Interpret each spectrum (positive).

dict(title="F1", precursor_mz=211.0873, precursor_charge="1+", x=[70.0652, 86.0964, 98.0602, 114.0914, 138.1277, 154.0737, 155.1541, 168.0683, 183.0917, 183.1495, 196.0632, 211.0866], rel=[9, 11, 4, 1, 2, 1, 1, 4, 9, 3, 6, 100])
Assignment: Ion formula C13H11N2O+; adduct and structure open. It comes off at 281 s.

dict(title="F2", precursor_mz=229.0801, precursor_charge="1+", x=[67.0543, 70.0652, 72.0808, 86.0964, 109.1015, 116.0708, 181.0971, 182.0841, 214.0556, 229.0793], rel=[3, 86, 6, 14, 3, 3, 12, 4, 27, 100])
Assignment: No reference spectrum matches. Tentative formulas, best first: C13H13N2S+ (68% of fragment height). Top candidate: [M+H]+ of C13H12N2S. Small ions: 86.0964 C5H12N+, 72.0808 C4H10N+, 70.0652 C4H8N+. It comes off at 281 s.

dict(title="F3", precursor_mz=342.2397, precursor_charge="1+", x=[69.0700, 70.0652, 72.0808, 84.0809, 86.0964, 98.0963, 122.0716, 130.0654, 140.1434, 183.1492, 197.1650, 225.1601, 229.1543, 342.2386], rel=[13, 31, 25, 30, 13, 5, 4, 7, 100, 7, 14, 16, 34, 72], ann=["C5H9+", "C4H8N+", "C4H10N+", "C5H10N+", "C5H12N+", "C6H12N+", "C6H8N3+", "C9H8N+", "C9H18N+", "C10H19N2O+ (loss of C7H13NO3)", "C11H21N2O+ (loss of C6H11NO3)", "C12H21N2O2+ (loss of C5H11NO2)", "C11H21N2O3+ (loss of C6H11NO)", "C17H32N3O4+ precursor"])
Assignment: Ion C17H32N3O4+, likely [M+H]+ of C17H31N3O4; structure open. Likely class: Carboxylic acids and derivatives. It comes off at 287 s.

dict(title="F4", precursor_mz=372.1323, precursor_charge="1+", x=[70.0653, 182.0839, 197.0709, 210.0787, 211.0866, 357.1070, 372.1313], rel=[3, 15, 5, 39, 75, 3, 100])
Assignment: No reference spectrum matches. Tentative formulas, best first: C20H19N3NaO3+ (100% of fragment height). Neutral losses: C6H10O5 to 210.0787. It comes off at 286 s.

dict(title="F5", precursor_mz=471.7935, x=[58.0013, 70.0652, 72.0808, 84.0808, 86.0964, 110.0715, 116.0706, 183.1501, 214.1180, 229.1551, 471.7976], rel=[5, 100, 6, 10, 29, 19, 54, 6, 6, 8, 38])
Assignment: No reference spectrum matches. Formula: undetermined. Small ions: 116.0706 C5H10NO2+, 110.0715 C5H8N3+, 86.0964 C5H12N+, 84.0808 C5H10N+, 72.0808 C4H10N+, 70.0652 C4H8N+. It comes off at 283 s.

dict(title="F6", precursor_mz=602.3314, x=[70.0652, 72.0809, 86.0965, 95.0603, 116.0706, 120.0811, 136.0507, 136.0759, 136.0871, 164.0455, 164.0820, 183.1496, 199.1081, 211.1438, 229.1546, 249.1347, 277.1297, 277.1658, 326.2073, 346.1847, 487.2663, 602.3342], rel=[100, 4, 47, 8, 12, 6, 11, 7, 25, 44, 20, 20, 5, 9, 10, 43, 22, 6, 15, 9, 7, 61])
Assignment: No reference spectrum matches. Formula: undetermined. Small ions: 136.0871 C7H10N3+, 136.0759 C8H10NO+, 120.0811 C8H10N+, 116.0706 C5H10NO2+, 95.0603 C5H7N2+, 86.0965 C5H12N+, 70.0652 C4H8N+. It comes off at 280 s.

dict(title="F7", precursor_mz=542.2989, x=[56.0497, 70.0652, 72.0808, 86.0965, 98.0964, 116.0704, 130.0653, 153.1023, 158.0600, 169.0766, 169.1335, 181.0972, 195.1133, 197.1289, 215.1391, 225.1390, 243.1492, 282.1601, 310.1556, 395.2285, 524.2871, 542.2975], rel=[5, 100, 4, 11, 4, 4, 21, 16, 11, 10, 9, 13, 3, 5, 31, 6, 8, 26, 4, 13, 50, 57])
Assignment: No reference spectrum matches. Tentative formulas, best first: C28H40N5O6+ (100% of fragment height). Neutral losses: H2O to 524.2871. Small ions: 169.1335 C9H17N2O+, 169.0766 C11H9N2+, 153.1023 C8H13N2O+, 130.0653 C9H8N+, 86.0965 C5H12N+, 70.0652 C4H8N+. It comes off at 288 s.

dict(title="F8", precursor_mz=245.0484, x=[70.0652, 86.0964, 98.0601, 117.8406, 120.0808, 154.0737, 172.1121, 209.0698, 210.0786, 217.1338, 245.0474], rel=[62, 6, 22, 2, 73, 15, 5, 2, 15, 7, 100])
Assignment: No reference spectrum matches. Formula: undetermined. It comes off at 287 s.

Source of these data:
Organism: Pseudomonas aeruginosa
Acquired on: Q Exactive
Preparation in this study: Overnight LB cultures extracted with ethyl acetate then methanol, methanol, or ethanol; Q Exactive with Vanquish UHPLC, C18 column, positive mode, water/acetonitrile with 0.1% formic acid, data-dependent MS/MS.
Extract: ethanol
Material: culture
Strain: isolate VVP3
Medium: Lysogeny Broth (LB)
Health: cystic fibrosis clinical isolate
Dataset: P aeruginosa specialized metabolome
Accession: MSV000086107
